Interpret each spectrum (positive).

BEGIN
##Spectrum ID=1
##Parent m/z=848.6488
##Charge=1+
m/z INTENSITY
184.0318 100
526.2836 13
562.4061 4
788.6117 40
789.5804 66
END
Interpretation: Best ion formula, uncertain: C50H91NO7P+. A better scan would help confirm this. tR 22.5 min.

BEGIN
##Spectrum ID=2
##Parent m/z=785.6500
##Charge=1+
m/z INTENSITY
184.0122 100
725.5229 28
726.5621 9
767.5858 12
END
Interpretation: Probably SM 40:2;O2, C45H89N2O6P, as [M+H]+. A better scan would help confirm this. tR 22.3 min.

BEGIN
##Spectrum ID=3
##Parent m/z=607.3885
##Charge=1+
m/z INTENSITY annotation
439.2028 22 C26H32O4P+
495.2653 100 C30H40O4P+
551.3275 28 C34H48O4P+ (C4H8 lost)
END
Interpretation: Ion C38H56O4P+, likely [M+H]+ of C38H55O4P; structure open. Likely class: Organic phosphoric acids and derivatives. tR 20.9 min.
Candidates for C38H55O4P [M+H]+, with the chance of each: CC(C)(C)c1ccc(OP(=O)(Oc2ccc(C(C)(C)C)cc2C(C)(C)C)Oc2ccc(C(C)(C)C)cc2C(C)(C)C)cc1 (in silico): 0.16 | (2-tert-butylphenyl) bis(2,4-ditert-butylphenyl) phosphate, CC(C)(C)c1ccc(OP(=O)(Oc2ccccc2C(C)(C)C)Oc2ccc(C(C)(C)C)cc2C(C)(C)C)c(C(C)(C)C)c1: 0.04 | none of these: 0.80

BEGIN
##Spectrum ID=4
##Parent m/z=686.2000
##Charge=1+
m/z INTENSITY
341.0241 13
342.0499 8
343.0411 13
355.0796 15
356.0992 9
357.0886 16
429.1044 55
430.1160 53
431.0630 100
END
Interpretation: Likely siloxane background ion. A better scan would help confirm this. tR 21.3 min.

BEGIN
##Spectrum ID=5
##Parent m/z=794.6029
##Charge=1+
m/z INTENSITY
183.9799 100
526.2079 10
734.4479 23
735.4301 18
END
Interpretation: Best ion formula, uncertain: C46H85NO7P+. A better scan would help confirm this. tR 21.3 min.

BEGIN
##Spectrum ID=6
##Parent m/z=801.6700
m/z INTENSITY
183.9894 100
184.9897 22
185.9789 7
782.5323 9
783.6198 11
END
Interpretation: Best ion formula, uncertain: C46H92N2O6P+. The selected precursor is its M+2 isotope peak. tR 22.4 min.

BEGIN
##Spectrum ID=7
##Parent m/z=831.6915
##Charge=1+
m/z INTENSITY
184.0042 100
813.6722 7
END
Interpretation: Best ion formula, uncertain: C47H96N2O7P+. A better scan would help confirm this. tR 22.3 min.

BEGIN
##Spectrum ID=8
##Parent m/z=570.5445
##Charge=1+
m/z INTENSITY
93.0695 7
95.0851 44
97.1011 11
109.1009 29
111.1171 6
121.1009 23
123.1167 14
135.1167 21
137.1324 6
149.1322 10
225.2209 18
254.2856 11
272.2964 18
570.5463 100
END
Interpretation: Candidate ion formulas, none certain: C35H72NO4+ (79% of fragment height). Assuming C35H72NO4+: fragment formulas: 225.2209 C15H29O+, 149.1322 C11H17+, 137.1324 C10H17+, 135.1167 C10H15+, 123.1167 C9H15+, 121.1009 C9H13+, 111.1171 C8H15+, 109.1009 C8H13+, 97.1011 C7H13+, 95.0851 C7H11+, 93.0695 C7H9+. tR 22.5 min.

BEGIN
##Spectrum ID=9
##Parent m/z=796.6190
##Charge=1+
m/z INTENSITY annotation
183.9993 100 C3H7NO6P+
613.4984 12
737.4123 62
END
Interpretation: Best ion formula, uncertain: C46H87NO7P+. A better scan would help confirm this. tR 21.1 min.

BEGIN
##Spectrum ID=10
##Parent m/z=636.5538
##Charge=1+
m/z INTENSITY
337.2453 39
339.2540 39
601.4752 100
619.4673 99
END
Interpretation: The ion is C39H74NO5+. A better scan would help confirm this. Much of the strong signal is not assigned to this ion. tR 22.2 min.

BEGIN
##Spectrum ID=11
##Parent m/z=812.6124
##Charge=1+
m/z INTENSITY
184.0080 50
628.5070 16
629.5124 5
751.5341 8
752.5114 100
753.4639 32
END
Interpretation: Best ion formula, uncertain: C46H87NO8P+. A better scan would help confirm this. Much of the strong signal is not assigned to this ion. tR 21.7 min.

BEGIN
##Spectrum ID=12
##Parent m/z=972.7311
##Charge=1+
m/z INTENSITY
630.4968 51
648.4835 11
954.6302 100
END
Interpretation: The ion is C54H102NO13+. A better scan would help confirm this. Much of the strong signal is not assigned to this ion. tR 22.8 min.

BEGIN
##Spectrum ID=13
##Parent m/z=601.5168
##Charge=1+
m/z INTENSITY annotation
95.0851 28 C7H11+
97.1008 9 C7H13+
107.0853 7 C8H11+
109.1009 19 C8H13+
121.1010 14 C9H13+
123.1167 13 C9H15+
135.1167 14 C10H15+
137.1323 6 C10H17+
149.1323 8 C11H17+
263.2366 16 C18H31O+
265.2523 8 C18H33O+
527.4816 12 C36H63O2+ (C3H6O2 lost)
545.4923 18 C36H65O3+ (C3H4O lost)
601.5186 100 precursor
END
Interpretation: Best ion formula, uncertain: C39H69O4+. tR 22.2 min.

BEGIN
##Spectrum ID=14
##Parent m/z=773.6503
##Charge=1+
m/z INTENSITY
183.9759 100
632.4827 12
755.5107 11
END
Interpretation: Best ion formula, uncertain: C44H90N2O6P+. A better scan would help confirm this. tR 22.3 min.

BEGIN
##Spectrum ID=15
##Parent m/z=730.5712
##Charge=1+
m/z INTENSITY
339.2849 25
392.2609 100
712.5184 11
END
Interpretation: The ion is C41H81NO7P+. Likely class: Glycerophospholipids. A better scan would help confirm this. tR 22.8 min.

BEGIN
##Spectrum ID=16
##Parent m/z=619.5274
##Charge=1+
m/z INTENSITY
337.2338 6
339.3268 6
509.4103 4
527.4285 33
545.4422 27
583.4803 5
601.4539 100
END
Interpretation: The ion is C39H71O5+. A better scan would help confirm this. Much of the strong signal is not assigned to this ion. tR 22.3 min.

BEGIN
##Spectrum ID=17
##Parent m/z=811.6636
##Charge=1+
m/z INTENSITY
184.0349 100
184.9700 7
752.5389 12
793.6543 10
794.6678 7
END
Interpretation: The ion is C47H92N2O6P+. A better scan would help confirm this. tR 21.9 min.

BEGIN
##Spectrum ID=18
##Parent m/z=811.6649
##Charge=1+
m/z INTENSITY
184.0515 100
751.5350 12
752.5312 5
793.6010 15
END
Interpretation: Ion C47H92N2O6P+, likely [M+H]+ of C47H91N2O6P; structure open. A better scan would help confirm this. tR 22.2 min.

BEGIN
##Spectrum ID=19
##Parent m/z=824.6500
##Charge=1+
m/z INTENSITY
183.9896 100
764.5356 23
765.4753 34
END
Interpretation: The ion is C48H91NO7P+. A better scan would help confirm this. Much of the strong signal is not assigned to this ion. tR 22.4 min.

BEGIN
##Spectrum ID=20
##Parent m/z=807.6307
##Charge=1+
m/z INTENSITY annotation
146.9816 10 C2H5NaO4P+
624.5682 100
748.5602 40 C42H80NNaO6P+ (C3H9N lost)
END
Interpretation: Tentatively the lipid SM 40:2;O2 (C45H89N2O6P, [M+Na]+). tR 22.0 min.

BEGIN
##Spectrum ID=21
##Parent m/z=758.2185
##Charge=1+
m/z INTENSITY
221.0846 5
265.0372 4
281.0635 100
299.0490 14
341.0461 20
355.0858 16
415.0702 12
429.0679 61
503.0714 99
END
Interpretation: Likely siloxane background ion. A better scan would help confirm this. tR 22.6 min.

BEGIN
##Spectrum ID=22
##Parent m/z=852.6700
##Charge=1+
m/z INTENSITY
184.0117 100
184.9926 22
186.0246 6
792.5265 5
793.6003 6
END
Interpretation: Best ion formula, uncertain: C50H93NO7P+. The selected precursor is its M+2 isotope peak. tR 22.7 min.

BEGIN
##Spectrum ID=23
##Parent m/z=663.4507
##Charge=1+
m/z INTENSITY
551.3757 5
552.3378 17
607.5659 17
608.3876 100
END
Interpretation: The ion is C42H64O4P+. A better scan would help confirm this. Much of the strong signal is not assigned to this ion. tR 20.9 min.

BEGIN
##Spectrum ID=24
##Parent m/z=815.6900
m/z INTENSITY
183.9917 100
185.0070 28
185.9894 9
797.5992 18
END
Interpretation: Best ion formula, uncertain: C47H94N2O6P+. The selected precursor is its M+2 isotope peak. tR 22.9 min.

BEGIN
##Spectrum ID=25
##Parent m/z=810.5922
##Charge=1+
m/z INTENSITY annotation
146.9816 100 C2H5NaO4P+
184.0731 48
467.2527 7 C23H41NaO6P+
605.5495 53 C39H73O4+
627.5317 88
751.5242 33 C41H77NaO8P+ (C3H9N lost)
810.5977 13 precursor
END
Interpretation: The ion is C44H86NNaO8P+. A better scan would help confirm this. tR 21.8 min.

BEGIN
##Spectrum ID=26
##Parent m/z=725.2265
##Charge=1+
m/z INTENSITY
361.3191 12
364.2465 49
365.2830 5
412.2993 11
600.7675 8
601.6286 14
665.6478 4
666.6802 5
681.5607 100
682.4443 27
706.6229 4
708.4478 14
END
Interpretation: Best ion formula, uncertain: C33H41O18+. A better scan would help confirm this. Much of the strong signal is not assigned to this ion. tR 21.4 min.

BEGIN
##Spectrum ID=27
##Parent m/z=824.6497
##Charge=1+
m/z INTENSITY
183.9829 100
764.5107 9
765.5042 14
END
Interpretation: The ion is C48H91NO7P+. A better scan would help confirm this. Much of the strong signal is not assigned to this ion. tR 22.9 min.

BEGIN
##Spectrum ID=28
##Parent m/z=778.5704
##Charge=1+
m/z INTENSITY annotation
361.2126 4 C18H34O5P+
387.2318 43 C27H31O2+
392.2341 100 C22H35NO3P+
418.2330 22 C20H37NO6P+
637.4867 6
760.4833 14
END
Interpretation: Best ion formula, uncertain: C45H81NO7P+. A better scan would help confirm this. tR 21.7 min.

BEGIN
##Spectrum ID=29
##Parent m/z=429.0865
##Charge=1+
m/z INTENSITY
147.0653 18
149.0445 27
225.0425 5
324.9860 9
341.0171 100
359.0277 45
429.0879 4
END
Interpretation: Likely siloxane background ion. tR 21.4 min.

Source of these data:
Organism or sample type: Homo sapiens
Mass spectrometer: LTQ Velos ETD
Method: LC-MS/MS lipidomics, positive mode
Material: blood plasma
Clinical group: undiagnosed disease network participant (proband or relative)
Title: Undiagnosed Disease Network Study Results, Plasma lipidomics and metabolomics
